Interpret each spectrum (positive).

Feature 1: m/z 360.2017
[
(88.112, 100) C5H14N+
(97.065, 60) C6H9O+
(123.080, 38) C8H11O+
(181.124, 42)
(335.269, 33)
]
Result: Ion formula probably C17H30NO7+. This scan alone may not settle the call. Estimated probability 0.82. The spectrum may be mixed. Retention 30 s. Collision energy 30.

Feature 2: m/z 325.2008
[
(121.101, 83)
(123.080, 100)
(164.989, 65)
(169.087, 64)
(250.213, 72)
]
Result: Ion formula probably C18H29O5+. The spectrum may be mixed. Retention 31 s. Collision energy 30.

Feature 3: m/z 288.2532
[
(75.052, 23)
(88.076, 61) C4H10NO+
(106.086, 100) C4H12NO2+ (loss of C12H22O)
(116.110, 24)
(288.253, 32) C16H34NO3+ (precursor)
]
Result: [M+H]+ of C16H33NO3; a weak lead is Lauryl diethanolamide, CCCCCCCCCCCC(=O)N(CCO)CCO or something close to it. Estimated probability 0.64. The spectrum may be mixed. Retention 31 s. Collision energy 30.
Structure candidates for C16H33NO3 [M+H]+, most likely first: 32% Lauryl diethanolamide, CCCCCCCCCCCC(=O)N(CCO)CCO; 68% not listed

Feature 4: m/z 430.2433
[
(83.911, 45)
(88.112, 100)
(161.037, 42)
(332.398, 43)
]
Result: Ion formula C21H36NO8+; adduct and structure open. This scan alone may not settle the call. Some main peaks are unassigned, so the spectrum may be mixed. The spectrum may be mixed. Retention 29 s. Collision energy 30.

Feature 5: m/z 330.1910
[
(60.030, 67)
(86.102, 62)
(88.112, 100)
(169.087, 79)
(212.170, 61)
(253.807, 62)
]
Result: Ion formula probably C16H28NO6+. This scan alone may not settle the call. Some main peaks are unassigned, so the spectrum may be mixed. The spectrum may be mixed. Retention 30 s. Collision energy 30.

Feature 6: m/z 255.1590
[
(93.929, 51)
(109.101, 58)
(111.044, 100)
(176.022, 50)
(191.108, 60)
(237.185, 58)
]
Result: Ion formula probably C14H23O4+. This scan alone may not settle the call. The spectrum may be mixed. Retention 30 s. Collision energy 30.

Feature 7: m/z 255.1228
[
(111.044, 100) C6H7O2+ (loss of C7H12O3)
(137.096, 71) C9H13O+ (loss of C4H6O4)
(167.107, 71) C10H15O2+ (loss of C3H4O3)
(195.141, 90)
(240.085, 62)
]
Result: Ion formula probably C13H19O5+. Another ion of the same compound would help confirm this. Estimated probability 0.89. The spectrum may be mixed. Retention 32 s. Collision energy 30.

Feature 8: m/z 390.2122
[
(88.112, 100) C5H14N+
(121.156, 39)
(196.075, 39) C13H10NO+ (loss of C5H22O7)
(240.165, 42)
(254.880, 46)
]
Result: Ion formula probably C18H32NO8+. This scan alone may not settle the call. Estimated probability 0.76. The spectrum may be mixed. Retention 30 s. Collision energy 30.

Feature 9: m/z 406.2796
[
(52.066, 56)
(88.112, 100) C5H14N+
(101.060, 75) C5H9O2+
(237.810, 53)
(337.944, 52)
]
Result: Ion formula probably C20H40NO7+. This scan alone may not settle the call. Estimated probability 0.73. The spectrum may be mixed. Retention 31 s. Collision energy 30.

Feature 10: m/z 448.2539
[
(79.110, 15)
(88.112, 100) C5H14N+
(113.060, 22) C6H9O2+
(182.162, 16)
(334.826, 18)
(353.800, 16)
]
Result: Ion formula probably C21H38NO9+. Another ion of the same compound would help confirm this. Estimated probability 0.52. The spectrum may be mixed. Retention 30 s. Collision energy 30.

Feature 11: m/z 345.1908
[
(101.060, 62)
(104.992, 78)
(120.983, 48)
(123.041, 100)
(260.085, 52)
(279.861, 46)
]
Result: Ion formula probably C17H29O7+. Another ion of the same compound would help confirm this. Some main peaks are unassigned, so the spectrum may be mixed. The spectrum may be mixed. Retention 31 s. Collision energy 30.

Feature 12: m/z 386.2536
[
(62.942, 34)
(88.112, 100) C5H14N+
(95.085, 36) C7H11+
(97.065, 49) C6H9O+
(109.065, 39) C7H9O+
(228.097, 40)
(231.242, 38)
(296.005, 39)
]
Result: Ion formula probably C20H36NO6+. Estimated probability 0.59. The spectrum may be mixed. Retention 32 s. Collision energy 30.

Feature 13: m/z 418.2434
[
(59.060, 36)
(74.096, 38) C4H12N+
(88.112, 100) C5H14N+
(95.085, 13) C7H11+
(97.065, 41) C6H9O+
(99.044, 47) C5H7O2+
(101.059, 23) C5H9O2+
(102.127, 25) C6H16N+
(109.065, 15) C7H9O+
(111.080, 15) C7H11O+
(113.059, 30) C6H9O2+
(115.075, 16) C6H11O2+
(121.101, 16) C9H13+
(123.041, 12)
(123.080, 33) C8H11O+
(141.091, 10) C8H13O2+
(157.086, 10) C8H13O3+
(169.085, 17) C9H13O3+
]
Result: Ion formula probably C20H36NO8+. This scan alone may not settle the call. Estimated probability 0.84. The spectrum may be mixed. Retention 30 s. Collision energy 30.

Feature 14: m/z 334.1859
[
(69.070, 25) C5H9+
(97.065, 100) C6H9O+
(99.044, 41) C5H7O2+
(101.059, 41) C5H9O2+
(113.060, 45) C6H9O2+
(115.076, 26) C6H11O2+
(123.080, 25) C8H11O+
(131.070, 44) C6H11O3+
(137.097, 21) C9H13O+ (loss of C6H15NO6)
(149.060, 28) C9H9O2+ (loss of C6H19NO5)
(169.087, 37) C9H13O3+ (loss of C6H15NO4)
(181.005, 20)
(196.236, 19)
]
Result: Likely formula C15H24O7 ([M+NH4]+, ion C15H28NO7+). This scan alone may not settle the call. Estimated probability 0.70. Retention 31 s. Collision energy 30.
Structure candidates for C15H24O7 [M+NH4]+, most likely first: 12% CC1(C)OCC(C2OC(C)(C)OC2C2OC(C)(C)OC2=O)O1; 88% not listed

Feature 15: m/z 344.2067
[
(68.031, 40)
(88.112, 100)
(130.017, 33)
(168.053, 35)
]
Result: Ion formula probably C17H30NO6+. This scan alone may not settle the call. Some main peaks are unassigned, so the spectrum may be mixed. The spectrum may be mixed. Retention 30 s. Collision energy 30.

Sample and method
Acquired on: Thermo Orbitrap ID-X Tribrid
Method: positive mode lipidomics, C18
Run type: pooled QC
Sample: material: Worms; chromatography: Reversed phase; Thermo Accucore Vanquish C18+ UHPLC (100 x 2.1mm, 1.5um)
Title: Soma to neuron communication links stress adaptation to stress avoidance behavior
